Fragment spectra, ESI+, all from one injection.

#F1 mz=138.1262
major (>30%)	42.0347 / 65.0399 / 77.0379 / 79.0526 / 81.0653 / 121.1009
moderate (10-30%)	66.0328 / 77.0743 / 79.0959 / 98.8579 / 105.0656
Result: Neutral losses: C3H9N to 79.0526. Fragments with one fitting formula: 121.1009 C9H13+. Elutes at 13.4 min.

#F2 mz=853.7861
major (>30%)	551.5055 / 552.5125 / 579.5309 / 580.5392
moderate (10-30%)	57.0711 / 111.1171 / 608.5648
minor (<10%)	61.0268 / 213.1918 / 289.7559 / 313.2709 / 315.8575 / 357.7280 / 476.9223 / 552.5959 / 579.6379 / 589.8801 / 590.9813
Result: Fragments with one fitting formula: 111.1171 C8H15+. Elutes at 11.3 min.

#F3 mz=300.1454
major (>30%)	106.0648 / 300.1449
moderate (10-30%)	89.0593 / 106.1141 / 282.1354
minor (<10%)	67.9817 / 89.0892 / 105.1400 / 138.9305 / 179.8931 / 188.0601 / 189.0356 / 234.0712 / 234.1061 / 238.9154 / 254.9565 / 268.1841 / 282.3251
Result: Tentative formulas, best first: C14H22NO6+ (score 0.20, explains 27%). Fragments with one fitting formula: 106.0648 C7H8N+, 89.0593 C4H9O2+. Elutes at 12.8 min.

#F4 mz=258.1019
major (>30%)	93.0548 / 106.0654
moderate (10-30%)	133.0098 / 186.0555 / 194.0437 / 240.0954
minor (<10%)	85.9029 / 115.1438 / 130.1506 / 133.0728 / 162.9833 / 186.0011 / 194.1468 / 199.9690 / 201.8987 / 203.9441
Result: Fragments with one fitting formula: 106.0654 C7H8N+, 93.0548 C3H9O3+. Elutes at 13.0 min.

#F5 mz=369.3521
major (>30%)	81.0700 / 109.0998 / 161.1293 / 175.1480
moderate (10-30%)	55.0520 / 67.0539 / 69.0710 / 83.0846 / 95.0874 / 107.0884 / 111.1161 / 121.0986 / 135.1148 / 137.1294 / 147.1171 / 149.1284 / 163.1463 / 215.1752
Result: The ion is C27H45+. A better scan would help confirm this. Elutes at 11.8 min.

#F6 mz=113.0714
major (>30%)	45.0328 [C2H5O+ loss of C3H4N2]
moderate (10-30%)	55.0558 / 69.0466 / 69.0658
minor (<10%)	49.9870 / 87.0032
Result: [M+H]+ of C5H8N2O; best candidate, uncertain: OCCn1ccnc1. A better scan would help confirm this. (p = 0.65). Elutes at 14.0 min.
Ranked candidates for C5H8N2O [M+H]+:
OCCn1ccnc1 (0.65)
none of these (0.35)

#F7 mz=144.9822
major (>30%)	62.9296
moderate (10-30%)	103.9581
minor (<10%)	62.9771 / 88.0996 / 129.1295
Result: Reads as inorganic or metal-containing ion. (p = 0.65). Elutes at 13.3 min.

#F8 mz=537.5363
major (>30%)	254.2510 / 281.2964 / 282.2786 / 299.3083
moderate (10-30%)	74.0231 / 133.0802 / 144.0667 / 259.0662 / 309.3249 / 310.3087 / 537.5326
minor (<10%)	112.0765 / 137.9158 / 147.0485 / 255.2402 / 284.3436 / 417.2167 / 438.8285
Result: Best ion formula, uncertain: C34H69N2O2+. The call may need more than this one scan. Elutes at 12.3 min.

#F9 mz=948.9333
major (>30%)	619.5992 [C41H79O3+] / 621.6157 [C41H81O3+] / 649.6260 / 776.7589
moderate (10-30%)	203.1820 / 534.5108 / 577.5286 / 591.5785 / 620.6180 / 620.6705 [C42H86NO+] / 626.4034 / 647.6207 / 661.5924 / 675.6163 / 777.7488
minor (<10%)	179.1781 / 183.2180 / 621.4186
Result: Best ion formula, uncertain: C61H122NO5+. (p = 0.87). Elutes at 12.2 min.

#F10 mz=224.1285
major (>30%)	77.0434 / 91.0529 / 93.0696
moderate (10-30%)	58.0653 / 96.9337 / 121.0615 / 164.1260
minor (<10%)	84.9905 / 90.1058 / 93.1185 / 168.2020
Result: The ion is C12H18NO3+. Elutes at 13.7 min.

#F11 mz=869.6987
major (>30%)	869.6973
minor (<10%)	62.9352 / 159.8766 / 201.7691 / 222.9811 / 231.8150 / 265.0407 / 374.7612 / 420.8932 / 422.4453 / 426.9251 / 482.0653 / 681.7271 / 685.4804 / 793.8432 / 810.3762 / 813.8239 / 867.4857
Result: Best ion formula, uncertain: C53H98KO6+. This ion alone may not settle the call. Elutes at 10.6 min.

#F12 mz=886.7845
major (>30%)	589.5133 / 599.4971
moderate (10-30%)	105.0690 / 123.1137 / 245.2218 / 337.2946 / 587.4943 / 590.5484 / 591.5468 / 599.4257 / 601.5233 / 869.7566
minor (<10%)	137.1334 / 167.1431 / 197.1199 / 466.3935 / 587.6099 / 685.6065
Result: The ion is C56H104NO6+. Elutes at 10.5 min.

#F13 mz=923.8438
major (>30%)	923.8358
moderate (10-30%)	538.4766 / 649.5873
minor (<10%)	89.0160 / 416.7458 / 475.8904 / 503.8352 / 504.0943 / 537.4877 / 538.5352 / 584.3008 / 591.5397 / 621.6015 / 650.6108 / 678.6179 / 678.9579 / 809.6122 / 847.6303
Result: Best ion formula, uncertain: C61H111O5+. Elutes at 12.0 min.

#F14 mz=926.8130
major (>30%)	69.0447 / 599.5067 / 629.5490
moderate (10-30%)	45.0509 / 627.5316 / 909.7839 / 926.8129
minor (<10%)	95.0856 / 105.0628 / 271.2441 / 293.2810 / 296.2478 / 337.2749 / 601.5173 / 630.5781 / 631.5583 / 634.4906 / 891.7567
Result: Best ion formula, uncertain: C59H106NO6+. The selected precursor is its M+2 isotope peak. Elutes at 10.7 min.

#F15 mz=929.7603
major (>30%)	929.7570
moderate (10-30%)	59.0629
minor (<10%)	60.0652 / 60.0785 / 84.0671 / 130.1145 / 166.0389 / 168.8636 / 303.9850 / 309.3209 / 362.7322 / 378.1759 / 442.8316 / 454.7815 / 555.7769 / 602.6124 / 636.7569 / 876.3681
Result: The ion is C59H102NaO6+. This ion alone may not settle the call. Elutes at 10.5 min.

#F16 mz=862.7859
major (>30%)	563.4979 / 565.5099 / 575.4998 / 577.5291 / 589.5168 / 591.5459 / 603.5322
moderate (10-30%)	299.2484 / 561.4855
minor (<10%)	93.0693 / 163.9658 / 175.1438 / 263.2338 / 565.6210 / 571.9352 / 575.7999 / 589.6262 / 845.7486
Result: The ion is C54H104NO6+. Elutes at 10.8 min.

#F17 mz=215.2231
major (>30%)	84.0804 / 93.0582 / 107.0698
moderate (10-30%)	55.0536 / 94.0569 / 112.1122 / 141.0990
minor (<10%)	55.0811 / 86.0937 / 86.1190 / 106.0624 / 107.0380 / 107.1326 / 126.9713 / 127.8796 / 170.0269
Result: Fragments with one fitting formula: 112.1122 C7H14N+, 84.0804 C5H10N+. Elutes at 12.7 min.

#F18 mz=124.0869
major (>30%)	42.0347 [C2H4N+ loss of C4H6N2] / 66.0363
moderate (10-30%)	59.0602 [C2H7N2+ loss of C4H3N] / 66.0606 / 83.0613 / 124.0860 [precursor]
minor (<10%)	42.0642 / 43.0233 / 45.9111 / 45.9917 / 52.9454 / 66.0774 / 79.0897
Result: Ion C6H10N3+, likely [M+H]+ of C6H9N3; structure open. A better scan would help confirm this. (p = 0.83). Elutes at 13.0 min.
Ranked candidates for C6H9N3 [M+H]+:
2,4,6-trimethyl-1,3,5-triazine, Cc1nc(C)nc(C)n1 (0.26)
none of these (0.74)

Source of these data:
Organism: Mus musculus
Sample: method: Q-TOF positive mode, MS/MS, CSH column
Data set: Metabolomics Workbench ST000321 - GNPS - Effects of LGG on current drinkers gut metabolism
